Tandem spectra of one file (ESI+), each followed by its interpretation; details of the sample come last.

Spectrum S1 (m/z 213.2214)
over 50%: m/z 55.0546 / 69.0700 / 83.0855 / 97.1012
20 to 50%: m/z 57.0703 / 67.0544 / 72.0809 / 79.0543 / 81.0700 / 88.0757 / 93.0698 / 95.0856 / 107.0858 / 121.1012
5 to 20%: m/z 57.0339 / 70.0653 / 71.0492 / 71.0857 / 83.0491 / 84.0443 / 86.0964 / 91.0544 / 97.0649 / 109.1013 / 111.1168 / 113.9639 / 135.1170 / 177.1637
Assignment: By mass alone: 111.1168 C8H15+, 97.1012 C7H13+, 83.0855 C6H11+, 71.0857 C5H11+, 71.0492 C4H7O+, 69.0700 C5H9+, 57.0703 C4H9+, 57.0339 C3H5O+, 55.0546 C4H7+. Observed at 0.1 min.

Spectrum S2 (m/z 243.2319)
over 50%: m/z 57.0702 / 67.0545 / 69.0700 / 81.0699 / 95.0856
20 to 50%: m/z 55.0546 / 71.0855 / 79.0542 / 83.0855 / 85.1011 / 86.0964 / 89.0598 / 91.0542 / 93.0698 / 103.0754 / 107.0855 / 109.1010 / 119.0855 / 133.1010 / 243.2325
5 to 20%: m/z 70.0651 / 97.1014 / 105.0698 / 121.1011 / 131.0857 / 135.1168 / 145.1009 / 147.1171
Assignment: By mass alone: 103.0754 C5H11O2+, 97.1014 C7H13+, 89.0598 C4H9O2+, 85.1011 C6H13+, 83.0855 C6H11+, 71.0855 C5H11+, 69.0700 C5H9+, 57.0702 C4H9+, 55.0546 C4H7+. Observed at 0.1 min.

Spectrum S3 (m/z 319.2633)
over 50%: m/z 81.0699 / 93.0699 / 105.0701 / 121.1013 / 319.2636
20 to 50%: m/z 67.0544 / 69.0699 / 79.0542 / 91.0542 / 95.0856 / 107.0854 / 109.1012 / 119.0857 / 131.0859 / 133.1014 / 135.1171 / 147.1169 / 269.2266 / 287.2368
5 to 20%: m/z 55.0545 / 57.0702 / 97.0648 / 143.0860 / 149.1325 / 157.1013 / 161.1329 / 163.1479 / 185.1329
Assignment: A weak lead: FA 20:3;O methyl ester, C21H36O3, [M+H-H2O]+. Observed at 0.1 min.
Peak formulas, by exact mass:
  319.2636 = C21H35O2+ (precursor)
  287.2368 = C20H31O+
  269.2266 = C20H29+
  163.1479 = C12H19+
  161.1329 = C12H17+
  157.1013 = C12H13+
  149.1325 = C11H17+
  147.1169 = C11H15+
  143.0860 = C11H11+
  135.1171 = C10H15+
  133.1014 = C10H13+
  131.0859 = C10H11+
  121.1013 = C9H13+
  119.0857 = C9H11+
  109.1012 = C8H13+
  107.0854 = C8H11+
  105.0701 = C8H9+
  97.0648 = C6H9O+
  95.0856 = C7H11+
  93.0699 = C7H9+
  91.0542 = C7H7+
  81.0699 = C6H9+
  79.0542 = C6H7+
  69.0699 = C5H9+
  67.0544 = C5H7+
  57.0702 = C4H9+
  55.0545 = C4H7+

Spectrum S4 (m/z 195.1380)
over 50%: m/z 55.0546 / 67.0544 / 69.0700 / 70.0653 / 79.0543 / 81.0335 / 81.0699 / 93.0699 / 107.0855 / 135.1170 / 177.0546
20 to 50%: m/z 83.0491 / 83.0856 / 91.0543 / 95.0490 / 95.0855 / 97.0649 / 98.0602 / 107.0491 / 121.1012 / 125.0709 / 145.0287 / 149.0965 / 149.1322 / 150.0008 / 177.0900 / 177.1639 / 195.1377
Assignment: Neutral losses: CH2O2 to 149.1322, C2H6O to 149.0965, C2H4O2 to 135.1170. By mass alone: 149.1322 C11H17+, 149.0965 C10H13O+, 135.1170 C10H15+, 125.0709 C6H9N2O+, 121.1012 C9H13+, 107.0855 C8H11+, 107.0491 C7H7O+, 97.0649 C6H9O+, 95.0855 C7H11+, 95.0490 C6H7O+, 93.0699 C7H9+, 91.0543 C7H7+, 83.0856 C6H11+, 83.0491 C5H7O+, 81.0699 C6H9+, 81.0335 C5H5O+, 79.0543 C6H7+, 69.0700 C5H9+, 67.0544 C5H7+, 55.0546 C4H7+. Observed at 0.1 min.

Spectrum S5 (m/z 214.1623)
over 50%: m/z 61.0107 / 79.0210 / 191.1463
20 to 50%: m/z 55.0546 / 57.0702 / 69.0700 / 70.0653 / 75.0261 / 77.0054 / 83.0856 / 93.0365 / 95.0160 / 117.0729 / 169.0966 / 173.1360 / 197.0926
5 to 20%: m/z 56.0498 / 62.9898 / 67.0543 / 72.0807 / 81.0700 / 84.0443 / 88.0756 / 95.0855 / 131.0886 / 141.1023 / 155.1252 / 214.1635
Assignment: Ion formula probably C12H24NS+. This spectrum alone may not be enough to confirm it. Observed at 0.1 min.
Peak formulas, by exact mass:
  214.1635 = C12H24NS+ (precursor)
  173.1360 = C10H21S+
  131.0886 = C7H15S+
  117.0729 = C6H13S+
  95.0855 = C7H11+
  83.0856 = C6H11+
  81.0700 = C6H9+
  75.0261 = C3H7S+
  72.0807 = C4H10N+
  70.0653 = C4H8N+
  69.0700 = C5H9+
  67.0543 = C5H7+
  61.0107 = C2H5S+
  57.0702 = C4H9+
  56.0498 = C3H6N+
  55.0546 = C4H7+

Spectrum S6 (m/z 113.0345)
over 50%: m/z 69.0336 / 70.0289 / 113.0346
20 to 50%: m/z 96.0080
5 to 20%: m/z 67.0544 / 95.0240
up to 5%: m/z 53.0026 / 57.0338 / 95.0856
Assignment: The ion is C4H5N2O2+. Observed at 0.1 min.

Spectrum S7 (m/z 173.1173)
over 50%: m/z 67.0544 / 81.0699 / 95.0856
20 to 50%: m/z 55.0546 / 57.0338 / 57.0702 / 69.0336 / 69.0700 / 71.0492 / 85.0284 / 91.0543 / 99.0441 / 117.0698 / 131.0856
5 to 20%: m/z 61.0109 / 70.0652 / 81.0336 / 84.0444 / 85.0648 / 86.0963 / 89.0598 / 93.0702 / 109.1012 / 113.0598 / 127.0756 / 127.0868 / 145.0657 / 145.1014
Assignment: Neutral losses: C2H6O to 127.0756, CH2O2 + H2O to 109.1012. By mass alone: 127.0868 C6H11N2O+, 127.0756 C7H11O2+, 113.0598 C6H9O2+, 109.1012 C8H13+, 99.0441 C5H7O2+, 95.0856 C7H11+, 89.0598 C4H9O2+, 85.0648 C5H9O+, 85.0284 C4H5O2+, 81.0699 C6H9+, 71.0492 C4H7O+, 69.0700 C5H9+, 69.0336 C4H5O+, 67.0544 C5H7+, 57.0702 C4H9+, 57.0338 C3H5O+, 55.0546 C4H7+. Observed at 0.2 min.

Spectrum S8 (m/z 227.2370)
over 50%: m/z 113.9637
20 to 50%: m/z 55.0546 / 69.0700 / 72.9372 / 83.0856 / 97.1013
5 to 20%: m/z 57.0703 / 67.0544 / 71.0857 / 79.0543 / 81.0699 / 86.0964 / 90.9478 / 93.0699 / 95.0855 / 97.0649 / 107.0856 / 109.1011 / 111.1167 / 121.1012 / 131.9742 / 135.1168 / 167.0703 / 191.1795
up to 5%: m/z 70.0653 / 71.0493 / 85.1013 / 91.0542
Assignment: By mass alone: 111.1167 C8H15+, 97.1013 C7H13+, 83.0856 C6H11+, 71.0857 C5H11+, 69.0700 C5H9+, 57.0703 C4H9+, 55.0546 C4H7+. Observed at 0.2 min.

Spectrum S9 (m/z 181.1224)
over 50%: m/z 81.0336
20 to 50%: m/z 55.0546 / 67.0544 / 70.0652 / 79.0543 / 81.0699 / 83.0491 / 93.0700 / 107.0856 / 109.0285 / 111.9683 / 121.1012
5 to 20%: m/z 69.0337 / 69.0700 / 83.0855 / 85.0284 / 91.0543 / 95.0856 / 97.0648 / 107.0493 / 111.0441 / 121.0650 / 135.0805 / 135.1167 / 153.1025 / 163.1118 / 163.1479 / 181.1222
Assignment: Neutral losses: H2O to 163.1118, CH2O2 to 135.1167, C2H6O to 135.0805, C2H4O2 to 121.1012. By mass alone: 163.1118 C11H15O+, 153.1025 C8H13N2O+, 135.1167 C10H15+, 135.0805 C9H11O+, 121.1012 C9H13+, 121.0650 C8H9O+, 111.0441 C6H7O2+, 109.0285 C6H5O2+, 107.0856 C8H11+, 107.0493 C7H7O+, 97.0648 C6H9O+, 95.0856 C7H11+, 93.0700 C7H9+, 91.0543 C7H7+, 85.0284 C4H5O2+, 83.0855 C6H11+, 83.0491 C5H7O+, 81.0699 C6H9+, 81.0336 C5H5O+, 79.0543 C6H7+, 69.0700 C5H9+, 69.0337 C4H5O+, 67.0544 C5H7+, 55.0546 C4H7+. Observed at 0.2 min.

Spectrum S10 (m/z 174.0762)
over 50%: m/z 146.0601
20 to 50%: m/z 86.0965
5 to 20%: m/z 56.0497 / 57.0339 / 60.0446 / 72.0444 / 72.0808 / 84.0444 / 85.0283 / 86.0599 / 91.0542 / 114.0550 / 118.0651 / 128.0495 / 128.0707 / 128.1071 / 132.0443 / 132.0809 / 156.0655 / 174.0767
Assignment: The ion is C7H12NO4+. Observed at 0.2 min.

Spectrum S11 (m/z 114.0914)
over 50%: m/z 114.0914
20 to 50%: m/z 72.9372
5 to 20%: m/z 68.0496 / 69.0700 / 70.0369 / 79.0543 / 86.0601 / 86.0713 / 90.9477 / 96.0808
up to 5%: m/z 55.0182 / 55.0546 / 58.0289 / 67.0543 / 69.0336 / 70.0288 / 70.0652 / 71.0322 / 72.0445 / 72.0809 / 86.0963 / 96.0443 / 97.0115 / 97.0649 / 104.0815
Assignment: Tentatively Caprolactam, OC1=NCCCCC1 (C6H11NO, [M+H]+). Observed at 0.2 min.
Peak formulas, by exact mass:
  114.0914 = C6H12NO+ (precursor)
  97.0649 = C6H9O+
  96.0808 = C6H10N+
  86.0963 = C5H12N+
  86.0601 = C4H8NO+
  79.0543 = C6H7+
  72.0809 = C4H10N+
  72.0445 = C3H6NO+
  70.0652 = C4H8N+
  70.0288 = C3H4NO+
  69.0700 = C5H9+
  69.0336 = C4H5O+
  68.0496 = C4H6N+
  67.0543 = C5H7+
  58.0289 = C2H4NO+
  55.0546 = C4H7+
  55.0182 = C3H3O+
Structure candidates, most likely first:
  0.68 Caprolactam, OC1=NCCCCC1 as [M+H]+
  0.04 Aminocaproic acid, NCCCCCC(=O)O as [M+H-H2O]+
  0.28 something else

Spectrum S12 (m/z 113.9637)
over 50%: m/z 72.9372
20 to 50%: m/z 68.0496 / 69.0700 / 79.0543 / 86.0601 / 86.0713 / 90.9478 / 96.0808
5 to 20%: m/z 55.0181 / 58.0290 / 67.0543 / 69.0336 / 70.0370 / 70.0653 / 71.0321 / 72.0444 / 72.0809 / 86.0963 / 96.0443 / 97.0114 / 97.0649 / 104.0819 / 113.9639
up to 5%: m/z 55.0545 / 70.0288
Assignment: Likely iron adduct ion: FeC2H4NO+. Observed at 0.2 min.

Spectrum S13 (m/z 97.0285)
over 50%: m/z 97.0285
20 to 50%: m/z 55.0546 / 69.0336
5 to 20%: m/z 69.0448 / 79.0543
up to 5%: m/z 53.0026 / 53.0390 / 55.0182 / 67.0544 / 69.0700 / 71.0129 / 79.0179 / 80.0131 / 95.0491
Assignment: Ion C5H5O2+, likely [M+H]+ of C5H4O2; structure open. Observed at 0.2 min.

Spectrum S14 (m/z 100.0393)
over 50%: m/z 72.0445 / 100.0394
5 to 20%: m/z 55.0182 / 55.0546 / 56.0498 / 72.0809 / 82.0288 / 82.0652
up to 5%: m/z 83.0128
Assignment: Tentatively Succinimide, O=C1CCC(=O)N1 (C4H5NO2, [M+H]+). Observed at 0.2 min.
Peak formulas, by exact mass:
  100.0394 = C4H6NO2+ (precursor)
  83.0128 = C4H3O2+
  82.0288 = C4H4NO+
  72.0445 = C3H6NO+
  56.0498 = C3H6N+
  55.0182 = C3H3O+
Structure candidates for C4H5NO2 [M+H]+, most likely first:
  0.56 Succinimide, O=C1CCC(=O)N1
  0.12 5-iminooxolan-2-one, N=C1CCC(=O)O1
  0.32 something else

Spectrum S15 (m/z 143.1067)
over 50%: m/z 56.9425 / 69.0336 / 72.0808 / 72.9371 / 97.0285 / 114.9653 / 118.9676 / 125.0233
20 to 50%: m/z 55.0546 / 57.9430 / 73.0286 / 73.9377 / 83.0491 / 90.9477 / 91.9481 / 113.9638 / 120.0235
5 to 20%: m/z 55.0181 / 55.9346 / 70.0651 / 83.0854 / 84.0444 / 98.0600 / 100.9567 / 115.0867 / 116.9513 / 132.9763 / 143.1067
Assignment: By mass alone: 115.0867 C5H11N2O+, 98.0600 C5H8NO+, 84.0444 C4H6NO+, 83.0854 C6H11+, 83.0491 C5H7O+, 73.0286 C3H5O2+, 72.0808 C4H10N+, 70.0651 C4H8N+, 69.0336 C4H5O+, 55.0546 C4H7+, 55.0181 C3H3O+. Observed at 0.2 min.

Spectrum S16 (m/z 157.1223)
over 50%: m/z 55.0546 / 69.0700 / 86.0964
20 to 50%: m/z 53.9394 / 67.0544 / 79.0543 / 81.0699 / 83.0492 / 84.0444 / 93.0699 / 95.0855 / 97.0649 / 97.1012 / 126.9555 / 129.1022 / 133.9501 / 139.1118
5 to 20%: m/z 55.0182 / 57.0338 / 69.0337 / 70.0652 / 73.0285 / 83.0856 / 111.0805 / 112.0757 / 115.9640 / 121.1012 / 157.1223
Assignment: Neutral losses: H2O to 139.1118, 2 H2O to 121.1012, C2H6O to 111.0805, C2H4O2 to 97.1012. By mass alone: 139.1118 C9H15O+, 129.1022 C6H13N2O+, 112.0757 C6H10NO+, 111.0805 C7H11O+, 97.1012 C7H13+, 97.0649 C6H9O+, 95.0855 C7H11+, 86.0964 C5H12N+, 84.0444 C4H6NO+, 83.0856 C6H11+, 83.0492 C5H7O+, 81.0699 C6H9+, 73.0285 C3H5O2+, 69.0700 C5H9+, 69.0337 C4H5O+, 67.0544 C5H7+, 57.0338 C3H5O+, 55.0546 C4H7+, 55.0182 C3H3O+. Observed at 0.2 min.

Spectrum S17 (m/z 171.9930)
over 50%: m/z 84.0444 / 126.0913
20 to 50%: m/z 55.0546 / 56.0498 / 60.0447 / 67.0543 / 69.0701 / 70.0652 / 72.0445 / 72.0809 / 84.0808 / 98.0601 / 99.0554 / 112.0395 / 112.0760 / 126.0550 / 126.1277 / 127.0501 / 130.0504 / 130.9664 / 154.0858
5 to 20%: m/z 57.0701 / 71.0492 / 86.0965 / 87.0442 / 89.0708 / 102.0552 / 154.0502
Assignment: Likely iron adduct ion: FeC4H8N2O2+. This scan alone may not settle the call. Observed at 0.2 min.

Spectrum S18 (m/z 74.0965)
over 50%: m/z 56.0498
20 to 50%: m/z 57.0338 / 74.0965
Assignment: Ion formula probably C4H12N+. Observed at 0.2 min.

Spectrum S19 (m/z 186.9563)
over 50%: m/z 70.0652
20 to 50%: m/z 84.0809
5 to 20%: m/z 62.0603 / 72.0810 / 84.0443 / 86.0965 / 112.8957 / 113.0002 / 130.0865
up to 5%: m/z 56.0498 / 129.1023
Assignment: Likely inorganic or metal-containing ion. This scan alone may not settle the call. Observed at 0.2 min.

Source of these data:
Sample origin: Mus musculus
MS platform: Q Exactive
Treatment: uninfected control
Time: 12 days post infection
Health: healthy
Material: cecum tissue
Method: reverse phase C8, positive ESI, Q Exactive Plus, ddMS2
Title: Mice GIMap Large-Intestine Positive
MassIVE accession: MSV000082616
